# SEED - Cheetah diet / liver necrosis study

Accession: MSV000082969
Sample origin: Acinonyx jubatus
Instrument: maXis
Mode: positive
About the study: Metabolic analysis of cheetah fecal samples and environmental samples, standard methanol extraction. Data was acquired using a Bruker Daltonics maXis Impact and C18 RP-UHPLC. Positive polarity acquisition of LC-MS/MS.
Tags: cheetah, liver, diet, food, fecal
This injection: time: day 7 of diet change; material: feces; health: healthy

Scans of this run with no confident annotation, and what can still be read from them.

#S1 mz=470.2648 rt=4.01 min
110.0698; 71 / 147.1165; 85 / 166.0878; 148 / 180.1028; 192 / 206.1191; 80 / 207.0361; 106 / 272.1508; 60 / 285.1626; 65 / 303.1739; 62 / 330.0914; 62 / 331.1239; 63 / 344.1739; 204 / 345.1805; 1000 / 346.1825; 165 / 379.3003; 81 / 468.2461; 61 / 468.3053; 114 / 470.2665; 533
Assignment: Fragments with one fitting formula: 166.0878 C9H12NO2+.

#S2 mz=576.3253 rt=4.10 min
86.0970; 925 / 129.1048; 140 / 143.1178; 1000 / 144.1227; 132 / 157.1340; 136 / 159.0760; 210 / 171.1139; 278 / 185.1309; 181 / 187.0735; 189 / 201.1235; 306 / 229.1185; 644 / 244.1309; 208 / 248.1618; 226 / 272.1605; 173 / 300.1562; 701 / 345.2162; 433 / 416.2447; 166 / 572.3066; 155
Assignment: Fragments with one fitting formula: 86.0970 C5H12N+.

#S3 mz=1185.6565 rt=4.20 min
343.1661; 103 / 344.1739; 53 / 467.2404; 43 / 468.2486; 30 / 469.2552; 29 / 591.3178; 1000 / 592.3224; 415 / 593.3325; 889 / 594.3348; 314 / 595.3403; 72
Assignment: Best ion formula, uncertain: C66H89N8O12+. Another ion of the same compound would help confirm this. Some main peaks are unassigned, so the spectrum may be mixed.

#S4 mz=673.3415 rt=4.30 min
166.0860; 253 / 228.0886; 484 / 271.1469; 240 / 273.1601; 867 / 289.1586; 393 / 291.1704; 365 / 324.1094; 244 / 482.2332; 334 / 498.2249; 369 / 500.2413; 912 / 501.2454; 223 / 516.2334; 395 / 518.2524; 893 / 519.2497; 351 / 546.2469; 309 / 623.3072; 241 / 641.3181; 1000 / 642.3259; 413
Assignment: Neutral losses: CH4O to 641.3181.

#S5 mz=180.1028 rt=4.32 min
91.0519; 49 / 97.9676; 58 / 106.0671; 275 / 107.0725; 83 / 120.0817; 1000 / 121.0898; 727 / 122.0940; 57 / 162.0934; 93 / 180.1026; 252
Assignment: Ion C10H14NO2+, likely [M+H]+ of C10H13NO2; structure open. Likely class: Pyridines and derivatives.
Assigned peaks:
  m/z 120.0817 C8H10N+ loss of C2H4O2
  m/z 121.0898 C8H11N+•
  m/z 180.1026 C10H14NO2+ precursor

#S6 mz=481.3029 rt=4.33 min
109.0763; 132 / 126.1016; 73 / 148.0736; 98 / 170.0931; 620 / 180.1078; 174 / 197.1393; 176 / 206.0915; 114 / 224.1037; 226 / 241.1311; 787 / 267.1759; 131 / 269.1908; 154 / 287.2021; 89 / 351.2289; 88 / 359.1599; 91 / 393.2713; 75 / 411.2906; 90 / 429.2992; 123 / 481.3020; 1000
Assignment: Ion C24H41N4O6+, likely [M+H]+ of C24H40N4O6; structure open. Likely class: Peptidomimetics. This scan alone may not settle the call.
Assigned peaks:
  m/z 109.0763 C6H9N2+
  m/z 170.0931 C7H12N3O2+
  m/z 224.1037 C10H14N3O3+
  m/z 241.1311 C10H17N4O3+
  m/z 269.1908 C19H25O+
  m/z 287.2021 C19H27O2+ loss of C5H14N4O4
  m/z 351.2289 C19H31N2O4+ loss of C5H10N2O2
  m/z 393.2713 C17H37N4O6+ loss of C7H4
  m/z 481.3020 C24H41N4O6+ precursor
Possible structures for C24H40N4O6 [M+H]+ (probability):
  Cn1cncc1CC(NC(=O)CCNC(=O)CCCCCCCCCCCCC(=O)O)C(=O)O (in silico) 22%
  not listed 78%

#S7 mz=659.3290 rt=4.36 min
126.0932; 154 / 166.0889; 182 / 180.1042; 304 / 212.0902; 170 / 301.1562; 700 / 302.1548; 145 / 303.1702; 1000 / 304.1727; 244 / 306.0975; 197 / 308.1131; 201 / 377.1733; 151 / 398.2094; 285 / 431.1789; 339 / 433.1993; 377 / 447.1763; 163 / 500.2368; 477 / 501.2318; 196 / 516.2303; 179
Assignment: Best ion formula, uncertain: C32H52NO11S+. What was isolated is the M+1 isotope of that ion.

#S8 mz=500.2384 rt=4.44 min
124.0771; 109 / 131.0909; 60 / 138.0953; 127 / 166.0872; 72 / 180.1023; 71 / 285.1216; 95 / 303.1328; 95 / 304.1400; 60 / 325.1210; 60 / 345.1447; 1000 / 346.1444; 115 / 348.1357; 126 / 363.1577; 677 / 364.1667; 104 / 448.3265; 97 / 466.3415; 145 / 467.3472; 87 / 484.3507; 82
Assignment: Best ion formula, uncertain: C26H34N3O7+.
Assigned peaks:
  m/z 124.0771 C7H10NO+
  m/z 166.0872 C9H12NO2+
  m/z 180.1023 C10H14NO2+
  m/z 304.1400 C13H22NO7+ loss of C13H12N2
  m/z 325.1210 C18H17N2O4+ loss of C8H17NO3
  m/z 345.1447 C18H21N2O5+ loss of C8H13NO2
  m/z 346.1444 C19H22O6+•
  m/z 348.1357 C22H20O4+•
  m/z 363.1577 C18H23N2O6+ loss of C8H11NO
  m/z 364.1667 C21H22N3O3+ loss of C5H12O4
